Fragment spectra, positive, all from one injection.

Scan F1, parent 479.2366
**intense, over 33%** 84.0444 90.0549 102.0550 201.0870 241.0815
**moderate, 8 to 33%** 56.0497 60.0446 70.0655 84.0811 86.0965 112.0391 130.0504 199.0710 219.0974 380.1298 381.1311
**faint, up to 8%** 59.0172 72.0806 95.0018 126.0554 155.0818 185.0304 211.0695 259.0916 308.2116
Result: Low-mass fragments fit 155.0818 C7H11N2O2+, 130.0504 C5H8NO3+, 126.0554 C6H8NO2+, 112.0391 C5H6NO2+, 102.0550 C4H8NO2+, 90.0549 C3H8NO2+, 86.0965 C5H12N+, 84.0811 C5H10N+, 84.0444 C4H6NO+, 72.0806 C4H10N+, 70.0655 C4H8N+, 60.0446 C2H6NO+, 56.0497 C3H6N+. Possible markers: 84.0444 (glutamate or glutamine fragment). tR 1.1 min.

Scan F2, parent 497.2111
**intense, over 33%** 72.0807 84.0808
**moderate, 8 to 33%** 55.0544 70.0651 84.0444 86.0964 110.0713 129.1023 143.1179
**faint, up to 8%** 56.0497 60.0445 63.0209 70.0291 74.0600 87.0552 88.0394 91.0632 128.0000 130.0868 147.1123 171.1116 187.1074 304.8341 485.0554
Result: Low-mass fragments fit 143.1179 C7H15N2O+, 129.1023 C6H13N2O+, 110.0713 C5H8N3+, 87.0552 C3H7N2O+, 86.0964 C5H12N+, 84.0808 C5H10N+, 84.0444 C4H6NO+, 72.0807 C4H10N+, 70.0651 C4H8N+, 55.0544 C4H7+. Possible markers: 110.0713 (histidine immonium), 86.0964 (leucine or isoleucine immonium), 84.0808 (lysine or pipecolate immonium). tR 3.0 min.

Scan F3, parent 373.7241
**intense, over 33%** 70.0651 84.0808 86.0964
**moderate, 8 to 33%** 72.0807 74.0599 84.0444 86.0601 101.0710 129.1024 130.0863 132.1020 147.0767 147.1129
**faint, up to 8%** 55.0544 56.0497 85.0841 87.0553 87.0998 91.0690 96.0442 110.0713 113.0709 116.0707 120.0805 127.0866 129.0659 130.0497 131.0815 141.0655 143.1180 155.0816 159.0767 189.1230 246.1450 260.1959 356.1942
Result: Low-mass fragments fit 147.1129 C6H15N2O2+, 147.0767 C5H11N2O3+, 132.1020 C6H14NO2+, 130.0863 C6H12NO2+, 129.1024 C6H13N2O+, 127.0866 C6H11N2O+, 113.0709 C5H9N2O+, 101.0710 C4H9N2O+, 86.0964 C5H12N+, 86.0601 C4H8NO+, 84.0808 C5H10N+, 84.0444 C4H6NO+, 74.0599 C3H8NO+, 72.0807 C4H10N+, 70.0651 C4H8N+. Possible markers: 86.0964 (leucine or isoleucine immonium), 84.0808 (lysine or pipecolate immonium), 70.0651 (proline immonium). tR 3.2 min.

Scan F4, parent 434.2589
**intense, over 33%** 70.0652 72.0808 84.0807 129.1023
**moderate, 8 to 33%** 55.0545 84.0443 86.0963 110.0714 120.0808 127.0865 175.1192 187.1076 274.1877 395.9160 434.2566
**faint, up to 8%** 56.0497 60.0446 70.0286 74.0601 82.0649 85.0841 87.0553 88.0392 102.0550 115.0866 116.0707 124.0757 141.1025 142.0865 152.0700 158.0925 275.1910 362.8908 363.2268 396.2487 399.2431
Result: Low-mass fragments fit 158.0925 C6H12N3O2+, 142.0865 C7H12NO2+, 129.1023 C6H13N2O+, 127.0865 C6H11N2O+, 124.0757 C7H10NO+, 120.0808 C8H10N+, 116.0707 C5H10NO2+, 110.0714 C5H8N3+, 102.0550 C4H8NO2+, 88.0392 C3H6NO2+, 87.0553 C3H7N2O+, 86.0963 C5H12N+, 84.0807 C5H10N+, 84.0443 C4H6NO+, 82.0649 C5H8N+, 74.0601 C3H8NO+, 72.0808 C4H10N+, 70.0652 C4H8N+, 70.0286 C3H4NO+, 56.0497 C3H6N+, 55.0545 C4H7+. Possible markers: 110.0714 (histidine immonium), 86.0963 (leucine or isoleucine immonium), 84.0807 (lysine or pipecolate immonium). tR 3.2 min.

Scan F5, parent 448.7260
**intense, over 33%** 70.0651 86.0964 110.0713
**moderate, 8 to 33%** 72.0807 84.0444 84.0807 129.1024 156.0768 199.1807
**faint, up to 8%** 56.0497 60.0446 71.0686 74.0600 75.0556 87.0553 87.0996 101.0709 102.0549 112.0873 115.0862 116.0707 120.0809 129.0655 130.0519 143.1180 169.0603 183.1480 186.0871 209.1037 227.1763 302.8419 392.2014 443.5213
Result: Low-mass fragments fit 156.0768 C6H10N3O2+, 129.1024 C6H13N2O+, 110.0713 C5H8N3+, 102.0549 C4H8NO2+, 101.0709 C4H9N2O+, 86.0964 C5H12N+, 84.0807 C5H10N+, 84.0444 C4H6NO+, 74.0600 C3H8NO+, 72.0807 C4H10N+, 70.0651 C4H8N+. Possible markers: 110.0713 (histidine immonium), 86.0964 (leucine or isoleucine immonium), 84.0807 (lysine or pipecolate immonium). tR 3.2 min.

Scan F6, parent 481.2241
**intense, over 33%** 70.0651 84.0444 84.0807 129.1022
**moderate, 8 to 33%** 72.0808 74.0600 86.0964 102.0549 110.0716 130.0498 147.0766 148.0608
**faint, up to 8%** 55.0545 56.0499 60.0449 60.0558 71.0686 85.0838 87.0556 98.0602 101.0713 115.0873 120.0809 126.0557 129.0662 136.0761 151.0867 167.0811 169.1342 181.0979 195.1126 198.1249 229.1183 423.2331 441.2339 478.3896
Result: Low-mass fragments fit 148.0608 C5H10NO4+, 147.0766 C5H11N2O3+, 136.0761 C8H10NO+, 130.0498 C5H8NO3+, 129.1022 C6H13N2O+, 110.0716 C5H8N3+, 102.0549 C4H8NO2+, 101.0713 C4H9N2O+, 86.0964 C5H12N+, 84.0807 C5H10N+, 84.0444 C4H6NO+, 74.0600 C3H8NO+, 72.0808 C4H10N+, 70.0651 C4H8N+, 56.0499 C3H6N+. Possible markers: 86.0964 (leucine or isoleucine immonium), 84.0807 (lysine or pipecolate immonium), 84.0444 (glutamate or glutamine fragment). tR 3.3 min.

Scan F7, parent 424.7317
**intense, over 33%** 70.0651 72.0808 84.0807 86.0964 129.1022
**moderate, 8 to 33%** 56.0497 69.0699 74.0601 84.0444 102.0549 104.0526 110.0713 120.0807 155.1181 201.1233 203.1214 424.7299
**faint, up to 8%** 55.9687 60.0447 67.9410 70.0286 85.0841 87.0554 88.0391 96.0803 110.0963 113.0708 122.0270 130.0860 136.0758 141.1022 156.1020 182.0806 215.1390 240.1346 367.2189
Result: Low-mass fragments fit 156.1020 C8H14NO2+, 155.1181 C8H15N2O+, 136.0758 C8H10NO+, 130.0860 C6H12NO2+, 129.1022 C6H13N2O+, 120.0807 C8H10N+, 110.0713 C5H8N3+, 102.0549 C4H8NO2+, 88.0391 C3H6NO2+, 86.0964 C5H12N+, 84.0807 C5H10N+, 84.0444 C4H6NO+, 74.0601 C3H8NO+, 72.0808 C4H10N+, 70.0651 C4H8N+, 69.0699 C5H9+, 56.0497 C3H6N+. Possible markers: 110.0713 (histidine immonium), 86.0964 (leucine or isoleucine immonium), 84.0807 (lysine or pipecolate immonium). tR 3.5 min.

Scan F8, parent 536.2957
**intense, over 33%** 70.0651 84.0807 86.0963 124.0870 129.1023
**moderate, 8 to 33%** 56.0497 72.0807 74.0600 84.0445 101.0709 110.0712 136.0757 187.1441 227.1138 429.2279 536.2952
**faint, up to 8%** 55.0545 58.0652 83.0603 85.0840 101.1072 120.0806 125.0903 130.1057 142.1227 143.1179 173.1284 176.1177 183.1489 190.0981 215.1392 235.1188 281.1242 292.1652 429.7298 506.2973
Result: Low-mass fragments fit 142.1227 C8H16NO+, 136.0757 C8H10NO+, 129.1023 C6H13N2O+, 124.0870 C6H10N3+, 110.0712 C5H8N3+, 101.0709 C4H9N2O+, 86.0963 C5H12N+, 84.0807 C5H10N+, 84.0445 C4H6NO+, 83.0603 C4H7N2+, 74.0600 C3H8NO+, 72.0807 C4H10N+, 70.0651 C4H8N+, 56.0497 C3H6N+. Possible markers: 86.0963 (leucine or isoleucine immonium), 84.0807 (lysine or pipecolate immonium), 70.0651 (proline immonium). Candidate ion formulas, none certain: C27H42N3O8+ (93% of fragment height). tR 3.5 min.

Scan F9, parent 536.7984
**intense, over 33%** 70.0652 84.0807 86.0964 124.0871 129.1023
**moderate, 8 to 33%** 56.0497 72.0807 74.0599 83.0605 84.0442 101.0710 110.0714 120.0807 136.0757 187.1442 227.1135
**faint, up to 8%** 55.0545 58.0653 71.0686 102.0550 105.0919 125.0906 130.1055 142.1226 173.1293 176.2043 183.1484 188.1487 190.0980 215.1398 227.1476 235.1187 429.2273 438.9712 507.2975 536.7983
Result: Low-mass fragments fit 142.1226 C8H16NO+, 136.0757 C8H10NO+, 129.1023 C6H13N2O+, 124.0871 C6H10N3+, 120.0807 C8H10N+, 110.0714 C5H8N3+, 102.0550 C4H8NO2+, 101.0710 C4H9N2O+, 86.0964 C5H12N+, 84.0807 C5H10N+, 84.0442 C4H6NO+, 83.0605 C4H7N2+, 74.0599 C3H8NO+, 72.0807 C4H10N+, 70.0652 C4H8N+, 56.0497 C3H6N+. Possible markers: 86.0964 (leucine or isoleucine immonium), 84.0807 (lysine or pipecolate immonium), 84.0442 (glutamate or glutamine fragment). tR 3.6 min.

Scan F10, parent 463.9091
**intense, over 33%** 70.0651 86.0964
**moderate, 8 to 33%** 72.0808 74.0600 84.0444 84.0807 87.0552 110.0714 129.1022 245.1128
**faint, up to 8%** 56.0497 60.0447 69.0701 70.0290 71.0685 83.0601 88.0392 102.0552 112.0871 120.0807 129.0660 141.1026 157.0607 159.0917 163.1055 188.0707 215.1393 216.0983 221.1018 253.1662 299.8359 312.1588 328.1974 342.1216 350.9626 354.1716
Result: Low-mass fragments fit 129.1022 C6H13N2O+, 112.0871 C5H10N3+, 110.0714 C5H8N3+, 102.0552 C4H8NO2+, 87.0552 C3H7N2O+, 86.0964 C5H12N+, 84.0807 C5H10N+, 84.0444 C4H6NO+, 74.0600 C3H8NO+, 72.0808 C4H10N+, 70.0651 C4H8N+, 56.0497 C3H6N+. Possible markers: 110.0714 (histidine immonium), 86.0964 (leucine or isoleucine immonium), 84.0807 (lysine or pipecolate immonium). tR 3.6 min.

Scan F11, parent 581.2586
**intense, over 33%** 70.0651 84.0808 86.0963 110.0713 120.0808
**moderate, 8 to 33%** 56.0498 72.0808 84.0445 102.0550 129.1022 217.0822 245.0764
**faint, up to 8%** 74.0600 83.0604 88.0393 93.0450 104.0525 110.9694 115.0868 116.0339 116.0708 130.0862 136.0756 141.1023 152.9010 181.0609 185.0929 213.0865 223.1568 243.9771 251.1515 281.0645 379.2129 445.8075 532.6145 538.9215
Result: Low-mass fragments fit 130.0862 C6H12NO2+, 129.1022 C6H13N2O+, 120.0808 C8H10N+, 115.0868 C5H11N2O+, 110.0713 C5H8N3+, 102.0550 C4H8NO2+, 88.0393 C3H6NO2+, 86.0963 C5H12N+, 84.0808 C5H10N+, 84.0445 C4H6NO+, 83.0604 C4H7N2+, 74.0600 C3H8NO+, 72.0808 C4H10N+, 70.0651 C4H8N+, 56.0498 C3H6N+. Possible markers: 120.0808 (phenylalanine immonium), 110.0713 (histidine immonium), 86.0963 (leucine or isoleucine immonium). tR 3.6 min.

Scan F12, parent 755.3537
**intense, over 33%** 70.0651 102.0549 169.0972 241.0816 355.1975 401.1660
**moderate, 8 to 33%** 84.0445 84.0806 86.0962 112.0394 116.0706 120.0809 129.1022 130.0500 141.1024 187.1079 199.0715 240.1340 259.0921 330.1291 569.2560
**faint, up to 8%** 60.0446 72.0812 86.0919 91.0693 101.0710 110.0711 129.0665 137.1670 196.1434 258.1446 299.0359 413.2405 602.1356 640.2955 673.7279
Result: Low-mass fragments fit 169.0972 C8H13N2O2+, 141.1024 C7H13N2O+, 130.0500 C5H8NO3+, 129.1022 C6H13N2O+, 120.0809 C8H10N+, 116.0706 C5H10NO2+, 112.0394 C5H6NO2+, 110.0711 C5H8N3+, 102.0549 C4H8NO2+, 101.0710 C4H9N2O+, 86.0962 C5H12N+, 84.0806 C5H10N+, 84.0445 C4H6NO+, 72.0812 C4H10N+, 70.0651 C4H8N+, 60.0446 C2H6NO+. Possible markers: 86.0962 (leucine or isoleucine immonium), 84.0806 (lysine or pipecolate immonium), 84.0445 (glutamate or glutamine fragment). tR 3.6 min.

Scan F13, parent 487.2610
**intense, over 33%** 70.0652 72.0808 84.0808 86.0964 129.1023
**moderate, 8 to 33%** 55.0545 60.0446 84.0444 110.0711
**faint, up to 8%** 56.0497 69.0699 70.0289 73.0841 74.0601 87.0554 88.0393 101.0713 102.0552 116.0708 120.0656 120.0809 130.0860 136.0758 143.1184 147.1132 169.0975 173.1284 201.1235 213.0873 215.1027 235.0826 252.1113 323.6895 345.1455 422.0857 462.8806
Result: Low-mass fragments fit 173.1284 C8H17N2O2+, 136.0758 C8H10NO+, 129.1023 C6H13N2O+, 110.0711 C5H8N3+, 86.0964 C5H12N+, 84.0808 C5H10N+, 84.0444 C4H6NO+, 72.0808 C4H10N+, 70.0652 C4H8N+, 60.0446 C2H6NO+, 55.0545 C4H7+. Possible markers: 86.0964 (leucine or isoleucine immonium), 84.0808 (lysine or pipecolate immonium), 70.0652 (proline immonium). tR 3.6 min.

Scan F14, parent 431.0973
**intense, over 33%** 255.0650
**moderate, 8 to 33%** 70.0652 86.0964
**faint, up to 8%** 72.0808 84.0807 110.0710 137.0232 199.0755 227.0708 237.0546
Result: Mass differences fit C6H8O6 to 255.0650. Low-mass fragments fit 86.0964 C5H12N+, 70.0652 C4H8N+. Possible markers: 86.0964 (leucine or isoleucine immonium). tR 3.8 min.

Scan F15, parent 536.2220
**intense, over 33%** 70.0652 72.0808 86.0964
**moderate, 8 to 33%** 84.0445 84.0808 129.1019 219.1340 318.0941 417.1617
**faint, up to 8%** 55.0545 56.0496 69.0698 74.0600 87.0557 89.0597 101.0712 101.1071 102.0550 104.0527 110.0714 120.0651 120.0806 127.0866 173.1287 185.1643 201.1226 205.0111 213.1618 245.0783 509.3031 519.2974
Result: Low-mass fragments fit 129.1019 C6H13N2O+, 110.0714 C5H8N3+, 86.0964 C5H12N+, 84.0808 C5H10N+, 84.0445 C4H6NO+, 72.0808 C4H10N+, 70.0652 C4H8N+, 69.0698 C5H9+, 55.0545 C4H7+. Possible markers: 86.0964 (leucine or isoleucine immonium), 84.0808 (lysine or pipecolate immonium), 70.0652 (proline immonium). tR 3.8 min.

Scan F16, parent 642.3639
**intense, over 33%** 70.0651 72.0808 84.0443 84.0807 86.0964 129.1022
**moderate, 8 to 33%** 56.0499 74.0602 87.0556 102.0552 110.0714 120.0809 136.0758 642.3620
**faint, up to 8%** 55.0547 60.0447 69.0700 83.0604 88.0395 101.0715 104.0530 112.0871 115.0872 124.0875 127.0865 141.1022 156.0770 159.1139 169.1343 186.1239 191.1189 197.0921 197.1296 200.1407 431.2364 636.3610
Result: Low-mass fragments fit 156.0770 C6H10N3O2+, 141.1022 C7H13N2O+, 136.0758 C8H10NO+, 129.1022 C6H13N2O+, 120.0809 C8H10N+, 115.0872 C5H11N2O+, 112.0871 C5H10N3+, 110.0714 C5H8N3+, 102.0552 C4H8NO2+, 88.0395 C3H6NO2+, 87.0556 C3H7N2O+, 86.0964 C5H12N+, 84.0807 C5H10N+, 84.0443 C4H6NO+, 74.0602 C3H8NO+, 72.0808 C4H10N+, 70.0651 C4H8N+, 69.0700 C5H9+, 56.0499 C3H6N+, 55.0547 C4H7+. Possible markers: 136.0758 (tyrosine immonium), 120.0809 (phenylalanine immonium), 110.0714 (histidine immonium). tR 4.0 min.

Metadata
Sample origin: Mus musculus
Mass spectrometer: Q Exactive
Extract: 70% methanol
Material: ileum
Data set: BAAT knockout mouse metabolome
MassIVE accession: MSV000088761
